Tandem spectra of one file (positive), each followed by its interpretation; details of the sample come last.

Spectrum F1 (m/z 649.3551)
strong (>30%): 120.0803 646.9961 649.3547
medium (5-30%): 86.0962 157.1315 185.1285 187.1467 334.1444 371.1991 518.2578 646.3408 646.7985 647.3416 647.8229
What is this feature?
By mass alone: 120.0803 C8H10N+, 86.0962 C5H12N+. No confident formula. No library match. It comes off at 198 s.

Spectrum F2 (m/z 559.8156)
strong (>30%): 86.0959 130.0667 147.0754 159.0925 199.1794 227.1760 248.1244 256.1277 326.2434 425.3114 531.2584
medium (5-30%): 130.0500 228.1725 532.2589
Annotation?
By mass alone: 147.0754 C5H11N2O3+, 130.0500 C5H8NO3+, 86.0959 C5H12N+. No confident formula. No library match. It comes off at 224 s.

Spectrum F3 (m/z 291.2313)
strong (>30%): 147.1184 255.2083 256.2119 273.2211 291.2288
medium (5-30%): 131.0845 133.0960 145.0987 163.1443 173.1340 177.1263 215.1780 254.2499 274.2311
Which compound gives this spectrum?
Losses from the precursor: H2O to 273.2211. By mass alone: 131.0845 C10H11+. No confident formula. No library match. It comes off at 240 s.

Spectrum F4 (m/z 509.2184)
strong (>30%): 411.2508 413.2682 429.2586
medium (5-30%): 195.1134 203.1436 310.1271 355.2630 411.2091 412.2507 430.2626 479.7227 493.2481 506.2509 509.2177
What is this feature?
Ion formula probably C24H38NaO8S+. It comes off at 257 s.

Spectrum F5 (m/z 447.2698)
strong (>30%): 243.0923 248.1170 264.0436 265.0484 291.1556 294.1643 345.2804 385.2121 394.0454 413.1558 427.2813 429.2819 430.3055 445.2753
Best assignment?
Ion formula probably C24H40NaO6+. Another ion of the same compound would help confirm this. Much of the strong signal is not assigned to this ion. It comes off at 261 s.

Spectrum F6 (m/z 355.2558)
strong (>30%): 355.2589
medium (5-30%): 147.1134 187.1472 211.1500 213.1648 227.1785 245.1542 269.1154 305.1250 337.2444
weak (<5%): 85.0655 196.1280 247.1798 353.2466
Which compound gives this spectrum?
Losses from the precursor: H2O to 337.2444. No confident formula. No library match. It comes off at 265 s.

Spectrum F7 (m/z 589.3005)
strong (>30%): 299.1379 [C17H19N2O3+] 464.2157 [C26H30N3O5+] 465.2241 466.2349 [C31H32NO3+] 467.2391 589.3028 [precursor]
medium (5-30%): 300.1416 333.1857 346.1917 [C24H26O2+•] 347.1932 348.2038 406.2144 [C29H28NO+] 407.2153 [C21H31N2O6+] 466.1915
What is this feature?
Ion C33H41N4O6+, likely [M+H]+ of C33H40N4O6; structure open. Likely class: Tetrapyrroles and derivatives. Estimated probability 0.81. It comes off at 266 s.
Possible structures for C33H40N4O6 [M+H]+ (probability): CC=C1C(=CC2=NC(=Cc3[nH]c(CC4NC(=O)C(CC)=C4C)c(C)c3CCC(=O)O)C(CCC(=O)O)=C2C)NC(=O)C1C (in silico), p=0.13; not listed, p=0.87

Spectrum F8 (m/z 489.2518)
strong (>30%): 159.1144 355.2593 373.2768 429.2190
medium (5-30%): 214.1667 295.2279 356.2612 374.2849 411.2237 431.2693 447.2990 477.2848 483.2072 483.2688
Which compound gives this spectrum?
Ion formula probably C24H41O8S+. Another ion of the same compound would help confirm this. Much of the strong signal is not assigned to this ion. It comes off at 269 s.

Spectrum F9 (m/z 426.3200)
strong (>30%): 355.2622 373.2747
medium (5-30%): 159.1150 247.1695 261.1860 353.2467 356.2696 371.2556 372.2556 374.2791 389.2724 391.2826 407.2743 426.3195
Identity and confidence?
Ion formula probably C24H44NO5+. This scan alone may not settle the call. It comes off at 269 s.

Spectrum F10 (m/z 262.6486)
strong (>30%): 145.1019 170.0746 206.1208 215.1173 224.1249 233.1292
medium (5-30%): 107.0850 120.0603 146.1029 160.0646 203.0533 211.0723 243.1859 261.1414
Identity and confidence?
No confident formula. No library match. It comes off at 270 s.

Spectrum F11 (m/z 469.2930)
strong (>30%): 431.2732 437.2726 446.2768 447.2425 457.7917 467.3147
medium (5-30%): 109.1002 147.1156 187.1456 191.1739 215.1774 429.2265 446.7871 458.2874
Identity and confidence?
By mass alone: 109.1002 C8H13+. No confident formula. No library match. It comes off at 283 s.

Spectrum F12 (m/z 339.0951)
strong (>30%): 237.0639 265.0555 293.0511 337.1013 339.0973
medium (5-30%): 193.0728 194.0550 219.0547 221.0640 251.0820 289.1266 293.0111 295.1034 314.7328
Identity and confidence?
Ion formula probably C18H15N2O5+. This scan alone may not settle the call. Much of the strong signal is not assigned to this ion. It comes off at 291 s.

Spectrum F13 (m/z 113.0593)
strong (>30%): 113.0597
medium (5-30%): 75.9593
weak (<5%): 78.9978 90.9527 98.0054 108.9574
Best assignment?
Ion formula probably C6H9O2+. It comes off at 303 s.

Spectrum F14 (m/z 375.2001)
strong (>30%): 113.0594 [C6H9O2+]
medium (5-30%): 95.0851 [C7H11+] 114.0644 153.0991 161.1321 [C12H17+] 175.1518 183.1448 273.1785 327.1317 355.2591 356.2617 373.2732
weak (<5%): 223.1902 332.9873
Identity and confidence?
Ion formula probably C18H31O8+. Estimated probability 0.67. It comes off at 307 s.
Possible structures for C18H30O8 [M+H]+ (probability): C=C(C)C(=O)OCCOCCOCCOCCOCCOC(=O)C(=C)C, p=0.18; not listed, p=0.82

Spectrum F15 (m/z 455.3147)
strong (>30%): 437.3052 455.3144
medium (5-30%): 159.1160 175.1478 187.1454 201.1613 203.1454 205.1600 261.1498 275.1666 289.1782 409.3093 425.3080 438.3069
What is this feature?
Ion formula probably C29H43O4+. May be an in-source fragment. It comes off at 313 s.

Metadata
Sample origin: Mus musculus
Mass spectrometer: maXis
Study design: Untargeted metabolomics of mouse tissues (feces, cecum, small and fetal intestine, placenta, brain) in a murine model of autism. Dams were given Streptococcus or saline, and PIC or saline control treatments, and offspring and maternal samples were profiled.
Run details: material: feces; treatment: saline control
Dataset: CalTech murine model autism study
